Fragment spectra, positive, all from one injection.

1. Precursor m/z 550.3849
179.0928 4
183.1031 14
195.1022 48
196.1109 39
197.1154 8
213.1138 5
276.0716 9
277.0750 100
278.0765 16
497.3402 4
Tentative composition C30H52N3O6+. A better scan would help confirm this. Retention 5.1 min.

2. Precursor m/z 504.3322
114.0547 23 C5H8NO2+
183.1032 38
196.1126 12 C14H14N+
197.1173 100 C11H17O3+
199.1026 11
211.1328 25 C12H19O3+
212.1418 11
225.1123 23 C12H17O4+
241.1152 12
504.3305 26 precursor
Tentative composition C29H46NO6+. Confidence 0.66. Retention 4.6 min.

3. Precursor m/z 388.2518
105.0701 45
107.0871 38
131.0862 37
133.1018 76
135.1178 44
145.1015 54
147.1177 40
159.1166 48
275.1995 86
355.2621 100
Fragments with one fitting formula: 159.1166 C12H15+, 145.1015 C11H13+, 133.1018 C10H13+, 131.0862 C10H11+, 105.0701 C8H9+. No confident formula. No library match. Retention 5.0 min.

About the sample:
Organism or sample type: Mus musculus
Acquired on: impact
Run details: material: caecum tissue; method: C18 RP-UHPLC, Bruker Maxis Impact, positive ESI; health: healthy; extract: methanol-water (1:1)
Dataset: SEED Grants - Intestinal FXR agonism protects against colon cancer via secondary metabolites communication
Tags: SEED Grants, Mouse, GNPS, Metabolomics
